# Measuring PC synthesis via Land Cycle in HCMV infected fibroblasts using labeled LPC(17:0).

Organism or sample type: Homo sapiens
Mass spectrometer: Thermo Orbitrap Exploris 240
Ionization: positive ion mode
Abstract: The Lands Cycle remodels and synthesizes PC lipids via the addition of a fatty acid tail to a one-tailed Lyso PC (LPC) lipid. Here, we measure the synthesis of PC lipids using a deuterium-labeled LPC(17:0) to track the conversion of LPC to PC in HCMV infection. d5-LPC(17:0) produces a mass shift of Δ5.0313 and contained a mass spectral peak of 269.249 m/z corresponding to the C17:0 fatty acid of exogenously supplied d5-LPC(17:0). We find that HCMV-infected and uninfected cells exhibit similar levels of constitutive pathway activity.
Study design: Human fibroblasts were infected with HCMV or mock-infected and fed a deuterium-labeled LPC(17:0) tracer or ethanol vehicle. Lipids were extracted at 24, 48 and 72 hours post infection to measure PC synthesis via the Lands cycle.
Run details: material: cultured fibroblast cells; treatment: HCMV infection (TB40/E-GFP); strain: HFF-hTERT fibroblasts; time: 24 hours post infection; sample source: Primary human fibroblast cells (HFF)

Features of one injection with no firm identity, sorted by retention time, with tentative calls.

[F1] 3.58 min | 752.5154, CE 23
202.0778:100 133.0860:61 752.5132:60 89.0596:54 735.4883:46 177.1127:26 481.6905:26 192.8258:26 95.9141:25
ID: Tentatively CC(C)(C)CC(C)(C)c1ccc(OCCOCCOCCOCCOCCOCCOCCOCCOCCOCCOCCOCCO)cc1 (C38H70O13, [M+NH4]+).
Structure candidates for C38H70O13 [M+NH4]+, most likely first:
- CC(C)(C)CC(C)(C)c1ccc(OCCOCCOCCOCCOCCOCCOCCOCCOCCOCCOCCOCCO)cc1: 0.63
- CCCCCCCCc1ccc(OCCOCCOCCOCCOCCOCCOCCOCCOCCOCCOCCOCCO)cc1: 0.04
- not listed: 0.33
Peak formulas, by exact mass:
- 752.5132 C38H74NO13+ precursor
- 735.4883 C38H71O13+ loss of NH3
- 202.0778 C16H10+•
- 177.1127 C8H17O4+
- 133.0860 C6H13O3+
- 89.0596 C4H9O2+

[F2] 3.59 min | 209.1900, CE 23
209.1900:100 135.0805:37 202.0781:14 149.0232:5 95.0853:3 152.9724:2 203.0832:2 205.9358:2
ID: Best ion formula, uncertain: C14H25O+. A better scan would help confirm this. The spectrum may be mixed.

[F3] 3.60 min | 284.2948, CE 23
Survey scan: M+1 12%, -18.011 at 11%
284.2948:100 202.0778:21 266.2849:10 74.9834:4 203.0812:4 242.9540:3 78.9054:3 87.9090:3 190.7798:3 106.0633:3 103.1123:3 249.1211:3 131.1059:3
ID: Best ion formula, uncertain: C18H38NO+.

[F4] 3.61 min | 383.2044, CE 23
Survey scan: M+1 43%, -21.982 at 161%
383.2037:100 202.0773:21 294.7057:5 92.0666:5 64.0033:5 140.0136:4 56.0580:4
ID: Best ion formula, uncertain: C18H32NaO7+. A better scan would help confirm this.

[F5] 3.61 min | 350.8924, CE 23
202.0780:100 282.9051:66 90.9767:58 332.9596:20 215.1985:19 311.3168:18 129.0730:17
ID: Reads as inorganic or metal-containing ion.

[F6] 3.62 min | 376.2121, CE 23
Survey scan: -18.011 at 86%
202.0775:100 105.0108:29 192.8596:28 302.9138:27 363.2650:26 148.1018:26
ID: Best ion formula, uncertain: C21H30NO5+. This ion alone may not settle the call. Some main peaks are unassigned, so the spectrum may be mixed.

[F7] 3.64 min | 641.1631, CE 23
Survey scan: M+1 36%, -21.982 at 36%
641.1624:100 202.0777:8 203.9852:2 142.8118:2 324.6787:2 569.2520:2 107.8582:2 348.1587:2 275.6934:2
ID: Best ion formula, uncertain: C33H30NaO12+. This ion alone may not settle the call.

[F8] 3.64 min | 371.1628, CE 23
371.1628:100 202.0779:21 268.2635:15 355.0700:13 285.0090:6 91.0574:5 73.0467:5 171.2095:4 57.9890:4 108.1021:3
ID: Reads as siloxane background ion. A better scan would help confirm this. The spectrum may be mixed.

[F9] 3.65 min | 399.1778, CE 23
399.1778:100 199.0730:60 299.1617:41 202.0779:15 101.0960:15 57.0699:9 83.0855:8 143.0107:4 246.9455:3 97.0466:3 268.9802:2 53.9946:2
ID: Best ion formula, uncertain: C21H28NaO6+. A better scan would help confirm this. The spectrum may be mixed.
Peak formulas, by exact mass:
- 399.1778 C21H28NaO6+ precursor
- 299.1617 C17H24NaO3+ loss of C4H4O3
- 202.0779 C16H10+•
- 199.0730 C11H12NaO2+
- 143.0107 C7H4NaO2+
- 101.0960 C6H13O+
- 83.0855 C6H11+
- 57.0699 C4H9+

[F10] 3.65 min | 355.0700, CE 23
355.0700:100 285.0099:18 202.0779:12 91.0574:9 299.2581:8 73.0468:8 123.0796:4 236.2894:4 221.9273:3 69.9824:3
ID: Reads as siloxane background ion.

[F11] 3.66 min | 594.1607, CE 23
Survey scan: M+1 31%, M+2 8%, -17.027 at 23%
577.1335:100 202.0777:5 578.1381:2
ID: Best ion formula, uncertain: C30H28NO12+.
Peak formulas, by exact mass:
- 577.1335 C30H25O12+ loss of NH3

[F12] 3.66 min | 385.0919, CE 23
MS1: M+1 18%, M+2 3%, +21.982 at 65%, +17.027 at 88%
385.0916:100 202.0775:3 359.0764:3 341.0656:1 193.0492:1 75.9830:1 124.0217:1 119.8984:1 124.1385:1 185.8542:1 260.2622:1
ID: Tentatively O=C1OCCOC(=O)c2ccc(cc2)C(=O)OCCOC(=O)c2ccc1cc2 (C20H16O8, [M+H]+). A better scan would help confirm this.
Structure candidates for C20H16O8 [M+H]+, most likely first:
- O=C1OCCOC(=O)c2ccc(cc2)C(=O)OCCOC(=O)c2ccc1cc2: 0.57
- O=C1OCCOC(=O)c2cccc(c2)C(=O)OCCOC(=O)c2cccc1c2: 0.03
- not listed: 0.40
Peak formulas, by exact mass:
- 385.0916 C20H17O8+ precursor
- 359.0764 C18H15O8+ loss of C2H2
- 341.0656 C18H13O7+ loss of C2H4O
- 202.0775 C16H10+•
- 193.0492 C10H9O4+ loss of C10H8O4

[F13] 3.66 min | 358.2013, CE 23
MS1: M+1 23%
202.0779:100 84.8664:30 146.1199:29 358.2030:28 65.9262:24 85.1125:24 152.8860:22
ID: Best ion formula, uncertain: C21H28NO4+. A better scan would help confirm this. Some main peaks are unassigned, so the spectrum may be mixed.

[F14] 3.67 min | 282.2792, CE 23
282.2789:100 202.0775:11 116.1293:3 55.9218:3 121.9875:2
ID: Best ion formula, uncertain: C18H36NO+.

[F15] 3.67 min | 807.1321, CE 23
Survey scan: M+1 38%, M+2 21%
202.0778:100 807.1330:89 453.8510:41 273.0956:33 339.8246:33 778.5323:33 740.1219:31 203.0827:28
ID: Best ion formula, uncertain: C40H32KO16+. This ion alone may not settle the call.

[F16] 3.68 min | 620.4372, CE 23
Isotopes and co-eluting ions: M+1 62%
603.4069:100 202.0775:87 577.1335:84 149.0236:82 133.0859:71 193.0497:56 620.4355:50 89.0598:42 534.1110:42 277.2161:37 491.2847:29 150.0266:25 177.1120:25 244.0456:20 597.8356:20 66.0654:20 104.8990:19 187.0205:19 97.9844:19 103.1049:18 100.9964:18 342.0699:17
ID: C32H62NO10+; most likely C32H58O10 as [M+NH4]+. No structure assigned. Likely class: Benzene and substituted derivatives.
Structure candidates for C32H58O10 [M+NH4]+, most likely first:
- Igepal CA, CC(C)(C)CC(C)(C)c1ccc(OCCOCCOCCOCCOCCOCCOCCOCCOCCO)cc1: 0.49
- CCCCCCCCc1ccc(OCCOCCOCCOCCOCCOCCOCCOCCOCCO)cc1: 0.13
- not listed: 0.38
Peak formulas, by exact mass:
- 620.4355 C32H62NO10+ precursor
- 491.2847 C24H43O10+ loss of C8H19N
- 277.2161 C18H29O2+
- 244.0456 C9H10NO7+
- 202.0775 C16H10+•
- 193.0497 C10H9O4+
- 177.1120 C8H17O4+
- 149.0236 C8H5O3+
- 133.0859 C6H13O3+
- 89.0598 C4H9O2+

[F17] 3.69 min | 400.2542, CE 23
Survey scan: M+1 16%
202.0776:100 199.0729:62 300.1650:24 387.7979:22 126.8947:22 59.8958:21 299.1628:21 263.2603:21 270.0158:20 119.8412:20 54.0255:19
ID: Ion formula C18H40O7P+; adduct and structure open. The selected precursor is its M+1 isotope peak.

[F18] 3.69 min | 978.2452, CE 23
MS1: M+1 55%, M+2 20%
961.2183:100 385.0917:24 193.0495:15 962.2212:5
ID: Likely O=C1OCCOC(=O)c2ccc(cc2)C(=O)OCCOC(=O)c2ccc(cc2)C(=O)OCCOC(=O)c2ccc(cc2)C(=O)OCCOC(=O)c2ccc(cc2)C(=O)OCCOC(=O)c2ccc1cc2 (C50H40O20, [M+NH4]+).
Structure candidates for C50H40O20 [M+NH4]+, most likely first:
- O=C1OCCOC(=O)c2ccc(cc2)C(=O)OCCOC(=O)c2ccc(cc2)C(=O)OCCOC(=O)c2ccc(cc2)C(=O)OCCOC(=O)c2ccc(cc2)C(=O)OCCOC(=O)c2ccc1cc2: 0.80
- not listed: 0.20
Peak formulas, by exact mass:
- 961.2183 C50H41O20+ loss of NH3
- 385.0917 C20H17O8+
- 193.0495 C10H9O4+

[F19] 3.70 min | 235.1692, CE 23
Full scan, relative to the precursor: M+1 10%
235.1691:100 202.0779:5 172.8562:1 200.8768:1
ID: Best ion formula, uncertain: C15H23O2+.

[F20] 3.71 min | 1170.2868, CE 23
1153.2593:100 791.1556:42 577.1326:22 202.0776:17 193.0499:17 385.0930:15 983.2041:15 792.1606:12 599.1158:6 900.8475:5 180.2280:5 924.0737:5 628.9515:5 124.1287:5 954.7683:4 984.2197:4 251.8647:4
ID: Tentatively O=C1OCCOC(=O)c2ccc(cc2)C(=O)OCCOC(=O)c2ccc(cc2)C(=O)OCCOC(=O)c2ccc(cc2)C(=O)OCCOC(=O)c2ccc(cc2)C(=O)OCCOC(=O)c2ccc(cc2)C(=O)OCCOC(=O)c2ccc1cc2 (C60H48O24, [M+NH4]+). A better scan would help confirm this.
Structure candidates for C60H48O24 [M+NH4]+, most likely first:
- O=C1OCCOC(=O)c2ccc(cc2)C(=O)OCCOC(=O)c2ccc(cc2)C(=O)OCCOC(=O)c2ccc(cc2)C(=O)OCCOC(=O)c2ccc(cc2)C(=O)OCCOC(=O)c2ccc(cc2)C(=O)OCCOC(=O)c2ccc1cc2: 0.61
- not listed: 0.39
Peak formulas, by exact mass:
- 1153.2593 C60H49O24+ loss of NH3
- 984.2197 C48H42NO22+ loss of C12H10O2
- 983.2041 C52H39O20+ loss of C8H13NO4
- 791.1556 C49H27O11+
- 202.0776 C16H10+•
- 193.0499 C10H9O4+

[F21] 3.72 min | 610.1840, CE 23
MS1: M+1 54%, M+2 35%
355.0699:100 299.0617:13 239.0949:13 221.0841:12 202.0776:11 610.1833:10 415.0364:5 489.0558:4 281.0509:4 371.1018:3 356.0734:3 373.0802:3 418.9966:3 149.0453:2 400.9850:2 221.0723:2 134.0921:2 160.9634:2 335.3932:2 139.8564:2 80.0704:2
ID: Reads as siloxane background ion.

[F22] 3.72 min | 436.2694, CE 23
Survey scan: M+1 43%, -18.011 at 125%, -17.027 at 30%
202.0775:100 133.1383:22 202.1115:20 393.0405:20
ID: Best ion formula, uncertain: C24H38NO6+.
Peak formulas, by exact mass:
- 202.0775 C16H10+•
